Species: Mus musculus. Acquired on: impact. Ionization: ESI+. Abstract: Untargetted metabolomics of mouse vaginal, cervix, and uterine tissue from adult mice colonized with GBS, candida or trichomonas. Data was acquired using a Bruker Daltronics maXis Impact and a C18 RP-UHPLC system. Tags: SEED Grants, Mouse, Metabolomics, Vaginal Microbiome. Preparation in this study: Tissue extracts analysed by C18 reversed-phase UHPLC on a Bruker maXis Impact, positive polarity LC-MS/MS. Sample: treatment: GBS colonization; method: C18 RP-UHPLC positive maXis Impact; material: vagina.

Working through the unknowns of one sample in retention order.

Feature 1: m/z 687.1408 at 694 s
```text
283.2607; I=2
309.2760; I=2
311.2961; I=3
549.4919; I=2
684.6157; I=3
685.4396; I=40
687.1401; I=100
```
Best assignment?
Likely inorganic or metal-containing ion. A better scan would help confirm this.

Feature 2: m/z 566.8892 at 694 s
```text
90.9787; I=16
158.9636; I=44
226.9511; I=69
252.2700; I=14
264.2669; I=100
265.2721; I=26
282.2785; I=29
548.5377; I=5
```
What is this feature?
Likely inorganic or metal-containing ion. A better scan would help confirm this.

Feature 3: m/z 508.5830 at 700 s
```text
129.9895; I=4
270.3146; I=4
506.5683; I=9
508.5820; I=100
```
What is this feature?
Likely inorganic or metal-containing ion. A better scan would help confirm this.

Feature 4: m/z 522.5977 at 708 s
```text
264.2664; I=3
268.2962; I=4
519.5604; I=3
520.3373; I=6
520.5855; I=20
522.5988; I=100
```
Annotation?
Ion formula probably C36H76N+.

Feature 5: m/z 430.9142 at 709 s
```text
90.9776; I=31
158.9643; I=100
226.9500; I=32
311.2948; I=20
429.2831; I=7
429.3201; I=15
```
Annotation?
Reads as salt cluster ion (C6H6O12Na7+).

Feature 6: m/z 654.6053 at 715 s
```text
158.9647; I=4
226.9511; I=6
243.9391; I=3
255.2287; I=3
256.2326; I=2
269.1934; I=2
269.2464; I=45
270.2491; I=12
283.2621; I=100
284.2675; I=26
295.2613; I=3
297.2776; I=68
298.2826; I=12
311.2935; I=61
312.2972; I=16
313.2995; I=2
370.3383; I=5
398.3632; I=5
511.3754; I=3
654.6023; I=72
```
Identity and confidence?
Ion formula probably C40H80NO5+.
Peak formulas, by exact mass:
269.2464 C17H33O2+
283.2621 C18H35O2+
297.2776 C19H37O2+
311.2935 C20H39O2+
398.3632 C24H48NO3+
654.6023 C40H80NO5+ precursor

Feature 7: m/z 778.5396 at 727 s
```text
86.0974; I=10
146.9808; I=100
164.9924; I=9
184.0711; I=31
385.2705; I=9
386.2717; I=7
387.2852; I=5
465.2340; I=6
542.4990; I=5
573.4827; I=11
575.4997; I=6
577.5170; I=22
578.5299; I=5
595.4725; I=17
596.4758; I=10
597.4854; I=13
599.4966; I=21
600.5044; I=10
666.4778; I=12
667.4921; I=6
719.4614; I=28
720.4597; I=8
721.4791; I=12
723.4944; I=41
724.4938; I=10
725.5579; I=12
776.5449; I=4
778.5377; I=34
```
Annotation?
Ion formula probably C42H78NNaO8P+. A better scan would help confirm this.
Peak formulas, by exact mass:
86.0974 C5H12N+
164.9924 C2H7NaO5P+
575.4997 C35H68NaO4+
596.4758 C33H68NNaO4P+
719.4614 C39H69NaO8P+ (C3H9N lost)
720.4597 C38H68NNaO8P+ (C4H10 lost)
721.4791 C39H71NaO8P+ (C3H7N lost)
778.5377 C42H78NNaO8P+ precursor

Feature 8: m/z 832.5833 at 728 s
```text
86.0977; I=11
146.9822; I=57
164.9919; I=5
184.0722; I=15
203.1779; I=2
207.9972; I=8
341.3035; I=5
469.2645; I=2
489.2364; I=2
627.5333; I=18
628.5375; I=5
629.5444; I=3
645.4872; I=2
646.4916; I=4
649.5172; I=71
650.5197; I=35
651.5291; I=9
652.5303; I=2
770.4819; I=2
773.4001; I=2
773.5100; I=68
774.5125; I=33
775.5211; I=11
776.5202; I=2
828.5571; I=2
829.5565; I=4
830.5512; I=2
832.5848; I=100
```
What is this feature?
Ion formula probably C46H84NNaO8P+. Class: Glycerophospholipids.
Peak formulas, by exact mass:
146.9822 C2H5NaO4P+
164.9919 C2H7NaO5P+
341.3035 C21H41O3+
773.5100 C43H75NaO8P+ (C3H9N lost)
832.5848 C46H84NNaO8P+ precursor

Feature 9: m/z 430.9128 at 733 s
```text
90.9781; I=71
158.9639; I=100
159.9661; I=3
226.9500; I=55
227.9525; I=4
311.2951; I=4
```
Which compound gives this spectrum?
Likely inorganic or metal-containing ion.

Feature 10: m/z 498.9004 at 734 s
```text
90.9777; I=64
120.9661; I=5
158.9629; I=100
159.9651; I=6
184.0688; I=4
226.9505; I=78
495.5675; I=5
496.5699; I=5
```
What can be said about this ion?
Reads as salt cluster ion (C7H3O10F6Na6+).

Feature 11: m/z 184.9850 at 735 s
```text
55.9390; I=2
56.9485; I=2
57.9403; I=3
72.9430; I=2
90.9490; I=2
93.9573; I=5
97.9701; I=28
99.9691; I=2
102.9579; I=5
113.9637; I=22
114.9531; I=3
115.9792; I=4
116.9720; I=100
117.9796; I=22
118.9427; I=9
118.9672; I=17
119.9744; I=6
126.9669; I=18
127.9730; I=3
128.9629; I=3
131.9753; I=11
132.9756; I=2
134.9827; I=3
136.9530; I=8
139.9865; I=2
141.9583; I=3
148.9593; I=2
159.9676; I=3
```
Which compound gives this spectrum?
Likely inorganic or metal-containing ion.

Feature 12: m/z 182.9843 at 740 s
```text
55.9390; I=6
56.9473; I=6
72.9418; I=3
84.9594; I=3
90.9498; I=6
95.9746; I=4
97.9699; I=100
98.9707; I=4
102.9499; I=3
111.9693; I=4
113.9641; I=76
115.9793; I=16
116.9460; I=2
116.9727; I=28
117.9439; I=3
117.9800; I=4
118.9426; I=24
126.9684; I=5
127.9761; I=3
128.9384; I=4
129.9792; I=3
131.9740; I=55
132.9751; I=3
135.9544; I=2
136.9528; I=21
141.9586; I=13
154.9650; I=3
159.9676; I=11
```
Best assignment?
Likely inorganic or metal-containing ion.
